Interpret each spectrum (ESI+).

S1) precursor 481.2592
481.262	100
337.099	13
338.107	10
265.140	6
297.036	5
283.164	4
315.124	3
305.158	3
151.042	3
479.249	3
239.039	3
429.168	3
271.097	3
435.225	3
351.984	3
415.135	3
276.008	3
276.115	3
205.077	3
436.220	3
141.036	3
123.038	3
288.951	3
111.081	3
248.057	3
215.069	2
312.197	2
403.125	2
Tentative composition C20H42NaO11+. Another ion of the same compound would help confirm this. Eluted at 197 s.

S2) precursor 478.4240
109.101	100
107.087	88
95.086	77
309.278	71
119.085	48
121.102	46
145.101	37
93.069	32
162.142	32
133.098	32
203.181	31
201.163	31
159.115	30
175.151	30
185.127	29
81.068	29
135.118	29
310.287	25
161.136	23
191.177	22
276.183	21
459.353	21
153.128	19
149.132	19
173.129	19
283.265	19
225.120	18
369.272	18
Ion formula C30H56NO3+; adduct and structure open. Eluted at 537 s.

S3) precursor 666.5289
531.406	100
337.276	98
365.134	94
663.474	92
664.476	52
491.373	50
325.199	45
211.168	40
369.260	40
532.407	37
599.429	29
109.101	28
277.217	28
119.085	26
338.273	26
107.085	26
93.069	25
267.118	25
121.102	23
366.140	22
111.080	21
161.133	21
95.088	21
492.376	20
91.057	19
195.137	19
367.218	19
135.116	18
Tentative composition C39H72NO7+. Eluted at 605 s.

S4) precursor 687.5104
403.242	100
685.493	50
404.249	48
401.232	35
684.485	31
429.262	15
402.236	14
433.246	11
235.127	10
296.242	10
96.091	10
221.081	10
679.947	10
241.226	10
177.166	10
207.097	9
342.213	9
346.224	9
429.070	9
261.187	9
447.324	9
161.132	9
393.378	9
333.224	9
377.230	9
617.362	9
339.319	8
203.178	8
Fragments with one fitting formula: 161.132 C12H17+. Eluted at 643 s.

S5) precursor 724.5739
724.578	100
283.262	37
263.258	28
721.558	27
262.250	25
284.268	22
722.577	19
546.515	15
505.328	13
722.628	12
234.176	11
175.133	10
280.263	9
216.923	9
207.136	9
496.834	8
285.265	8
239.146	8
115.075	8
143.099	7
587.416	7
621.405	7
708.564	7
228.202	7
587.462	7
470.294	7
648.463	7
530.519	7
Fragments with one fitting formula: 115.075 C6H11O2+. Eluted at 672 s.

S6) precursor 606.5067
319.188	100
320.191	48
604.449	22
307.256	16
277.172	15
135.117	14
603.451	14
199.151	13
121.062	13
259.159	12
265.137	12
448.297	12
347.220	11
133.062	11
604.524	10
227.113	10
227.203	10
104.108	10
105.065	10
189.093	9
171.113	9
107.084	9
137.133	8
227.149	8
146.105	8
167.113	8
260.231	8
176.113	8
Tentative composition C37H68NO5+. Eluted at 697 s.

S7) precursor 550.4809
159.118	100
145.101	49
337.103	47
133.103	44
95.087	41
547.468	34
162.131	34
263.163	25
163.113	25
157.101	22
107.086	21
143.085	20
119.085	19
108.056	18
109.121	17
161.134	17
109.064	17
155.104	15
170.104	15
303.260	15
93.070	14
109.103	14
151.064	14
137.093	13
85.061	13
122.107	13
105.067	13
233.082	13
Tentative composition C34H64NO4+. Eluted at 698 s.

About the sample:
Sample origin: Homo sapiens
Mass spectrometer: maXis
Study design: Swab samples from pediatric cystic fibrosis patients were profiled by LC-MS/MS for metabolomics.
Clinical group: pediatric cystic fibrosis
Method: maXis LC-MS/MS
Dataset: Pediatric CF samples
MassIVE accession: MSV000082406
